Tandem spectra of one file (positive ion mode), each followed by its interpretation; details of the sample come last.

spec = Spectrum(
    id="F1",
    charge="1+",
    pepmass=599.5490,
    peak_list=[(599.549, 10000, "C35H67N8+ (precursor)"), (140.144, 2856, "C9H18N+"), (460.413, 1881, "C26H50N7+"), (487.424, 1002, "C27H51N8+"), (486.428, 651, "C28H52N7+"), (348.288, 253, "C18H34N7+"), (374.303, 117, "C20H36N7+")]
)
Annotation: C35H67N8+; most likely C35H66N8 as [M+H]+. No structure assigned. Likely class: Organonitrogen compounds. (p = 0.88). RT = 901 s.
Ranked candidates for C35H66N8 [M+H]+: 25% CC(C)(C)CC(C)(C)Nc1nc2nc(n1)N(C1CC(C)(C)NC(C)(C)C1)CCCCCCN2C1CC(C)(C)NC(C)(C)C1 | 6% Cc1nc(NC2CCCCC2)nc(N(CCCCCCN(C)C2CC(C)(C)NC(C)(C)C2)C2CC(C)(C)NC(C)(C)C2)n1 | 69% other

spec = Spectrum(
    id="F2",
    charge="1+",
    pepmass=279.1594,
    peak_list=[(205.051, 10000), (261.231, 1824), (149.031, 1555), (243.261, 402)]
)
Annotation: Composition C16H23O4+; not identified further. Some main peaks are unassigned, so the spectrum may be mixed. RT = 905 s

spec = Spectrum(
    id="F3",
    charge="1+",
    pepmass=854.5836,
    peak_list=[(133.086, 10000, "C6H13O3+"), (291.232, 6372, "C19H31O2+"), (247.205, 5747, "C17H27O+"), (177.112, 1864, "C8H17O4+"), (147.080, 1731, "C10H11O+"), (121.065, 1680, "C8H9O+"), (165.091, 1392, "C10H13O2+"), (131.070, 1135, "C6H11O3+"), (149.096, 975, "C10H13O+"), (103.039, 668, "C4H7O3+"), (273.221, 643, "C19H29O+"), (175.097, 627, "C8H15O4+"), (209.118, 521, "C12H17O3+"), (191.107, 516, "C12H15O2+")]
)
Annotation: [M+NH4]+ of C43H80O15; a weak lead is CCCCCCCCCc1ccc(OCCOCCOCCOCCOCCOCCOCCOCCOCCOCCOCCOCCOCCOCCO)cc1 or something close to it. (p = 0.52). RT = 905 s.
Ranked candidates for C43H80O15 [M+NH4]+: 15% CCCCCCCCCc1ccc(OCCOCCOCCOCCOCCOCCOCCOCCOCCOCCOCCOCCOCCOCCO)cc1 | 4% CCC(C)CCC(CC)c1ccc(OCCOCCOCCOCCOCCOCCOCCOCCOCCOCCOCCOCCOCCOCCO)cc1 | 3% CCCCCCC(C)(C)c1ccc(OCCOCCOCCOCCOCCOCCOCCOCCOCCOCCOCCOCCOCCOCCO)cc1 | 78% other

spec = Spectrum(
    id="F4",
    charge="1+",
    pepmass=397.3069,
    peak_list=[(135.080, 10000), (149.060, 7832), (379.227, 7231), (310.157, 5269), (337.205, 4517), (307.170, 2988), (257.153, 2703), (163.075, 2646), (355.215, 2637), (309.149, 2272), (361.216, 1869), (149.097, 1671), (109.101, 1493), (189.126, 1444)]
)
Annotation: By mass alone: 109.101 C8H13+. RT = 907 s

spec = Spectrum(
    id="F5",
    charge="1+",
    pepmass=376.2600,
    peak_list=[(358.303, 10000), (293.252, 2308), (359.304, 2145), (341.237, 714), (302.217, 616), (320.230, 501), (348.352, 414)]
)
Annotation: Composition C21H34N3O3+; not identified further. A better scan would help confirm this. RT = 910 s

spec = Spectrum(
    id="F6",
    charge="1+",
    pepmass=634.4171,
    peak_list=[(617.500, 10000), (505.323, 4692), (277.223, 3582), (235.107, 2769), (321.244, 1946, "C20H33O3+"), (279.135, 1429), (616.544, 839), (191.021, 693), (323.174, 684), (233.232, 677), (209.084, 528), (253.259, 477), (165.039, 457, "C5H9O6+"), (303.253, 403, "C17H35O4+")]
)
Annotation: Composition C32H60NO11+; not identified further. A better scan would help confirm this. (p = 0.90). RT = 913 s

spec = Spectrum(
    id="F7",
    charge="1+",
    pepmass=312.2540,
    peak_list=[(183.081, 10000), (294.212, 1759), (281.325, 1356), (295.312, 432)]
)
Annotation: Tentative composition C18H34NO3+. A better scan would help confirm this. Some main peaks are unassigned, so the spectrum may be mixed. RT = 915 s

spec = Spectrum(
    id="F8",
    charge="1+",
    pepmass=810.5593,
    peak_list=[(133.086, 10000, "C6H13O3+"), (291.232, 6626, "C19H31O2+"), (247.206, 5679, "C17H27O+"), (177.112, 2057, "C8H17O4+"), (121.065, 1702, "C8H9O+"), (165.091, 1547, "C10H13O2+"), (147.080, 1494, "C10H11O+"), (207.998, 1467), (131.070, 1178, "C6H11O3+"), (149.096, 904, "C10H13O+"), (103.039, 879, "C4H7O3+"), (273.221, 699, "C19H29O+"), (191.107, 583, "C12H15O2+"), (175.097, 578, "C8H15O4+")]
)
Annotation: [M+NH4]+ of C41H76O14; a weak lead is CCCCCCCCCc1ccc(OCCOCCOCCOCCOCCOCCOCCOCCOCCOCCOCCOCCOCCO)cc1 or something close to it. (p = 0.53). RT = 920 s.
Ranked candidates for C41H76O14 [M+NH4]+: 28% CCCCCCCCCc1ccc(OCCOCCOCCOCCOCCOCCOCCOCCOCCOCCOCCOCCOCCO)cc1 | 6% CCC(C)CCC(CC)c1ccc(OCCOCCOCCOCCOCCOCCOCCOCCOCCOCCOCCOCCOCCO)cc1 | 5% CCCCCCC(C)(C)c1ccc(OCCOCCOCCOCCOCCOCCOCCOCCOCCOCCOCCOCCOCCO)cc1 | 4% CCCCCC(C)(CC)c1ccc(OCCOCCOCCOCCOCCOCCOCCOCCOCCOCCOCCOCCOCCO)cc1 | 57% other

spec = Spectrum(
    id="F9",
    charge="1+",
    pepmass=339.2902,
    peak_list=[(217.123, 10000), (321.279, 5747, "C21H37O2+ loss of H2O"), (109.101, 4138, "C8H13+"), (189.091, 3118), (151.148, 2620, "C11H19+"), (123.117, 2356, "C9H15+"), (149.133, 1648, "C11H17+"), (95.086, 1493, "C7H11+"), (303.269, 1337, "C21H35O+ loss of 2 H2O"), (163.148, 1161, "C12H19+"), (191.180, 1147, "C14H23+"), (137.096, 1063, "C9H13O+"), (121.101, 1049, "C9H13+"), (137.133, 985, "C10H17+")]
)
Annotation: Composition C21H39O3+; not identified further. (p = 0.99). RT = 922 s

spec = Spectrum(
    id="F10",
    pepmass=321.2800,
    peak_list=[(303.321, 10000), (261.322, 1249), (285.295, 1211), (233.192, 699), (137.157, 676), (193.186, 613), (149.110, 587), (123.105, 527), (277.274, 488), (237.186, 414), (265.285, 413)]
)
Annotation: Composition C21H37O2+; not identified further. A better scan would help confirm this. Some main peaks are unassigned, so the spectrum may be mixed. RT = 924 s

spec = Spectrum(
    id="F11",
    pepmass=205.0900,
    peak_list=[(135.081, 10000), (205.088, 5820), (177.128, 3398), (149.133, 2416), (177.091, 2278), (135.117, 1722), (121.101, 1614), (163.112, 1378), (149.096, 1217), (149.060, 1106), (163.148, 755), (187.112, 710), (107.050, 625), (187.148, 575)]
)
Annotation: Tentative composition C9H17O3S+. This spectrum alone may not be enough to confirm it. RT = 924 s

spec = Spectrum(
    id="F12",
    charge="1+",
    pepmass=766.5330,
    peak_list=[(133.086, 10000, "C6H13O3+"), (291.232, 7075, "C19H31O2+"), (247.206, 5552, "C17H27O+"), (177.112, 2325, "C8H17O4+"), (165.091, 1707, "C10H13O2+"), (121.065, 1635, "C8H9O+"), (147.081, 1580, "C10H11O+"), (131.070, 976, "C6H11O3+"), (103.039, 944, "C4H7O3+"), (149.096, 825, "C10H13O+"), (209.117, 706, "C12H17O3+"), (273.222, 702, "C19H29O+"), (175.097, 621, "C8H15O4+"), (191.107, 573, "C12H15O2+")]
)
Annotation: [M+NH4]+ of C39H72O13; a weak lead is CCCCCCCCCc1ccc(OCCOCCOCCOCCOCCOCCOCCOCCOCCOCCOCCOCCO)cc1 or something close to it. (p = 0.53). RT = 928 s.
Ranked candidates for C39H72O13 [M+NH4]+: 25% CCCCCCCCCc1ccc(OCCOCCOCCOCCOCCOCCOCCOCCOCCOCCOCCOCCO)cc1 | 4% CCC(C)CCC(CC)c1ccc(OCCOCCOCCOCCOCCOCCOCCOCCOCCOCCOCCOCCO)cc1 | 3% CCCCCCC(C)(C)c1ccc(OCCOCCOCCOCCOCCOCCOCCOCCOCCOCCOCCOCCO)cc1 | 68% other

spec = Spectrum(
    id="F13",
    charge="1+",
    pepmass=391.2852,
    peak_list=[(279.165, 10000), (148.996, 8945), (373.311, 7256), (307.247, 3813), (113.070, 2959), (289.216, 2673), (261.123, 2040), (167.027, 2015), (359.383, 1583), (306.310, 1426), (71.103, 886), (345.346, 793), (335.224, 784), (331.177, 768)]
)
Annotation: Tentative composition C24H39O4+. Some main peaks are unassigned, so the spectrum may be mixed. RT = 936 s

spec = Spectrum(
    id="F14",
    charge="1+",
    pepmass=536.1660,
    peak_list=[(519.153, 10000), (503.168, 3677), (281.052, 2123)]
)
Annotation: Reads as siloxane background ion. A better scan would help confirm this. (p = 0.93). RT = 939 s

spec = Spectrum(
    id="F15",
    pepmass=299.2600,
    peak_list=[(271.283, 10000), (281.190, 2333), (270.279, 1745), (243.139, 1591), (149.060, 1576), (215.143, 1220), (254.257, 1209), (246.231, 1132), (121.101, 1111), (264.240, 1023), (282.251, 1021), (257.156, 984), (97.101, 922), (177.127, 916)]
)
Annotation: By mass alone: 97.101 C7H13+. RT = 941 s

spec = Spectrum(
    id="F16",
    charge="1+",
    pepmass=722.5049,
    peak_list=[(133.086, 10000, "C6H13O3+"), (291.232, 7104, "C19H31O2+"), (247.206, 4614, "C17H27O+"), (177.112, 2153, "C8H17O4+"), (121.065, 1936, "C8H9O+"), (165.091, 1930, "C10H13O2+"), (147.080, 1460, "C10H11O+"), (103.039, 1194, "C4H7O3+"), (131.070, 886, "C6H11O3+"), (273.221, 807, "C19H29O+"), (149.096, 772, "C10H13O+"), (209.117, 663, "C12H17O3+"), (191.107, 581, "C12H15O2+"), (175.096, 541, "C8H15O4+")]
)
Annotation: [M+NH4]+ of C37H68O12; a weak lead is CCCCCCCCCc1ccc(OCCOCCOCCOCCOCCOCCOCCOCCOCCOCCOCCO)cc1 or something close to it. (p = 0.53). RT = 946 s.
Ranked candidates for C37H68O12 [M+NH4]+: 28% CCCCCCCCCc1ccc(OCCOCCOCCOCCOCCOCCOCCOCCOCCOCCOCCO)cc1 | 5% CCCCCCC(C)(C)c1ccc(OCCOCCOCCOCCOCCOCCOCCOCCOCCOCCOCCO)cc1 | 5% CCC(C)CCC(CC)c1ccc(OCCOCCOCCOCCOCCOCCOCCOCCOCCOCCOCCO)cc1 | 4% CCCCCC(C)(CC)c1ccc(OCCOCCOCCOCCOCCOCCOCCOCCOCCOCCOCCO)cc1 | 58% other

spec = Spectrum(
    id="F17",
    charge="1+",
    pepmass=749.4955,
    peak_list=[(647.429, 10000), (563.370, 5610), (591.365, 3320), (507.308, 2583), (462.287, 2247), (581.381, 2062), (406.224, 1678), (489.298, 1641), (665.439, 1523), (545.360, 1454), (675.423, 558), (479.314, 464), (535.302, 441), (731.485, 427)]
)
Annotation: Ranked ion formulas (unconfirmed): C41H69N2O10+ (100% of fragment height). RT = 951 s

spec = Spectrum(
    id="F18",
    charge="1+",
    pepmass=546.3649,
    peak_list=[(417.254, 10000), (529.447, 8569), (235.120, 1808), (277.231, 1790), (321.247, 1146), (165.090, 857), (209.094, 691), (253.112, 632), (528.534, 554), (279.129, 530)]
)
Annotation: Tentative composition C28H52NO9+. A better scan would help confirm this. Some main peaks are unassigned, so the spectrum may be mixed. RT = 955 s

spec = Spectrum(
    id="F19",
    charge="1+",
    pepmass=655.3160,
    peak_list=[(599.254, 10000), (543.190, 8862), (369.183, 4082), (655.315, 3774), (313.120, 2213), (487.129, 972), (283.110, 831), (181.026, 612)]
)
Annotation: Mass differences fit C4H8 to 599.254. Ranked ion formulas (unconfirmed): C40H44N2NaO5+ (88% of fragment height). RT = 960 s

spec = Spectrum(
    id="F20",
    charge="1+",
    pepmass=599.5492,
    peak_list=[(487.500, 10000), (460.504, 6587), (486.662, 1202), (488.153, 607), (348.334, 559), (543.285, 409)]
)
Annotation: C35H67N8+; most likely C35H66N8 as [M+H]+. No structure assigned. A better scan would help confirm this. (p = 0.82). RT = 964 s.
Ranked candidates for C35H66N8 [M+H]+: 20% CC(C)(C)CC(C)(C)Nc1nc2nc(n1)N(C1CC(C)(C)NC(C)(C)C1)CCCCCCN2C1CC(C)(C)NC(C)(C)C1 | 5% Cc1nc(NC2CCCCC2)nc(N(CCCCCCN(C)C2CC(C)(C)NC(C)(C)C2)C2CC(C)(C)NC(C)(C)C2)n1 | 75% other

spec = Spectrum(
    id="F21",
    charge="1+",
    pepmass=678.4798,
    peak_list=[(133.086, 10000, "C6H13O3+"), (291.232, 7031, "C19H31O2+"), (247.206, 4980, "C17H27O+"), (177.112, 2534, "C8H17O4+"), (165.091, 2375, "C10H13O2+"), (121.065, 1942, "C8H9O+"), (103.039, 1749, "C4H7O3+"), (147.081, 1328, "C10H11O+"), (209.117, 913, "C12H17O3+"), (131.070, 798, "C6H11O3+"), (149.096, 775, "C10H13O+"), (273.221, 759, "C19H29O+"), (191.107, 544, "C12H15O2+"), (277.217, 472, "C18H29O2+")]
)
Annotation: [M+NH4]+ of C35H64O11; a weak lead is CCCCCCCCCc1ccc(OCCOCCOCCOCCOCCOCCOCCOCCOCCOCCO)cc1 or something close to it. (p = 0.53). RT = 964 s.
Ranked candidates for C35H64O11 [M+NH4]+: 22% CCCCCCCCCc1ccc(OCCOCCOCCOCCOCCOCCOCCOCCOCCOCCO)cc1 | 6% CC(C)CC(C)CC(C)c1ccc(OCCOCCOCCOCCOCCOCCOCCOCCOCCOCCO)cc1 | 6% CCC(C)CCC(CC)c1ccc(OCCOCCOCCOCCOCCOCCOCCOCCOCCOCCO)cc1 | 4% CCCCCCC(C)(C)c1ccc(OCCOCCOCCOCCOCCOCCOCCOCCOCCOCCO)cc1 | 3% CC(C)CCCCCCc1ccc(OCCOCCOCCOCCOCCOCCOCCOCCOCCOCCO)cc1 | 59% other

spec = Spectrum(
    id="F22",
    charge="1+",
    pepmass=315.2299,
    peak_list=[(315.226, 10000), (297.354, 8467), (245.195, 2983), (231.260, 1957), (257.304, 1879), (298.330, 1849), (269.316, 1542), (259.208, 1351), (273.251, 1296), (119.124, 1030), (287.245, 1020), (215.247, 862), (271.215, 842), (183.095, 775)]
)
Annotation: No annotation. RT = 966 s

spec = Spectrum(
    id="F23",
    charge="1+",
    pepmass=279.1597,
    peak_list=[(149.024, 10000, "C8H5O3+"), (261.222, 1921), (109.101, 1363, "C8H13+"), (121.101, 906, "C9H13+"), (95.086, 893, "C7H11+"), (123.117, 813, "C9H15+"), (153.091, 805, "C9H13O2+"), (107.086, 682, "C8H11+"), (209.154, 682, "C13H21O2+ loss of C3H2O2"), (137.096, 673, "C9H13O+"), (221.190, 636), (137.133, 635, "C10H17+"), (135.117, 634, "C10H15+"), (149.133, 621, "C11H17+")]
)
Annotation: C16H23O4+; most likely C16H22O4 as [M+H]+. No structure assigned. (p = 1.00). RT = 970 s.
Ranked candidates for C16H22O4 [M+H]+: 17% Dibutyl phthalate, CCCCOC(=O)c1ccccc1C(=O)OCCCC | 14% Diisobutyl phthalate, CC(C)COC(=O)c1ccccc1C(=O)OCC(C)C | 8% MEHP, CCCCC(CC)COC(=O)c1ccccc1C(=O)O | 8% Octyl hydrogen phthalate, CCCCCCCCOC(=O)c1ccccc1C(=O)O | 53% other

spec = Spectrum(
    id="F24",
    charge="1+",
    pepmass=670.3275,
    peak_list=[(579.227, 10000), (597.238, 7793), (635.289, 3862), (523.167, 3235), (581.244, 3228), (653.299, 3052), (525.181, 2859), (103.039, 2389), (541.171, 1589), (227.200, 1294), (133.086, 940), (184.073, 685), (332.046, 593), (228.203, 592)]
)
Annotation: Mass differences fit NH3 to 653.299, H2O + NH3 to 635.289. By mass alone: 103.039 C4H7O3+. RT = 976 s

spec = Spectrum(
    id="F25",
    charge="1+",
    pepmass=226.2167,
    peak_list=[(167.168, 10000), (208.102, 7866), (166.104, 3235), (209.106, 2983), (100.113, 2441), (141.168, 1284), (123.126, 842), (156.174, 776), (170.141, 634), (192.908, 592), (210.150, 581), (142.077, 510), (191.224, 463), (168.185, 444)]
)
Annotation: Tentative composition C14H28NO+. Some main peaks are unassigned, so the spectrum may be mixed. RT = 984 s

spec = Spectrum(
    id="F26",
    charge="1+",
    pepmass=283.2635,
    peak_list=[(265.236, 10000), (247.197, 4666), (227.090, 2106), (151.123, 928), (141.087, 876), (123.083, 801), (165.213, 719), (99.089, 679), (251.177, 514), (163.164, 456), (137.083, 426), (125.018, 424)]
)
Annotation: Tentative composition C18H35O2+. Some main peaks are unassigned, so the spectrum may be mixed. RT = 986 s

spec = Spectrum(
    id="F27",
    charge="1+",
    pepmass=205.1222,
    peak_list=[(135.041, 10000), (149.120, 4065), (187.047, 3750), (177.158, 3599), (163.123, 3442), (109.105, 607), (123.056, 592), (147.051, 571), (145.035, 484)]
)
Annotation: Tentative composition C13H17O2+. A better scan would help confirm this. Some main peaks are unassigned, so the spectrum may be mixed. RT = 987 s

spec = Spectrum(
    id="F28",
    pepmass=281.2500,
    peak_list=[(281.247, 10000, "C18H33O2+ (precursor)"), (115.039, 8011), (263.237, 3467, "C18H31O+ loss of H2O"), (193.122, 3246), (179.107, 3103), (109.101, 2550, "C8H13+"), (225.148, 2119), (95.086, 2112, "C7H11+"), (245.227, 1966, "C18H29+ loss of 2 H2O"), (123.117, 1814, "C9H15+"), (223.206, 1660, "C15H27O+ loss of C3H6O"), (211.133, 1652), (239.237, 1292, "C16H31O+ loss of C2H2O"), (235.242, 1254, "C17H31+ loss of CH2O2")]
)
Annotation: Composition C18H33O2+; not identified further. (p = 0.94). RT = 993 s

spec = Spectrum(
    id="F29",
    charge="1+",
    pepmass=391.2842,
    peak_list=[(149.023, 10000, "C8H5O3+"), (391.288, 5522, "C24H39O4+ (precursor)"), (321.185, 4971), (116.107, 3618), (123.117, 3435, "C9H15+"), (102.092, 3088), (109.101, 2192, "C8H13+"), (307.186, 2137), (117.070, 1581, "C9H9+"), (289.178, 1420, "C18H25O3+"), (123.081, 1229, "C8H11O+"), (167.034, 1081, "C8H7O4+"), (126.022, 1025), (306.181, 1001, "C18H26O4+•")]
)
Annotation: Tentative composition C24H39O4+. (p = 0.86). RT = 996 s.
Ranked candidates for C24H38O4 [M+H]+: 4% Di-n-2-propylpentylphthalate, CCCC(CCC)COC(=O)c1ccccc1C(=O)OCC(CCC)CCC | 4% CCCCCCCCCCOC(=O)c1ccccc1C(=O)OC(CC)C(C)C | 4% 1-O-decyl 2-O-hexan-3-yl benzene-1,2-dicarboxylate, CCCCCCCCCCOC(=O)c1ccccc1C(=O)OC(CC)CCC | 88% other

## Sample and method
Organism or sample type: Homo sapiens
Instrument: LTQ Orbitrap Velos
Treatment: icMERS-CoV infection
Material: primary lung fibroblasts
Method: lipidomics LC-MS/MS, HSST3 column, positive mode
Time: 24 h
Title: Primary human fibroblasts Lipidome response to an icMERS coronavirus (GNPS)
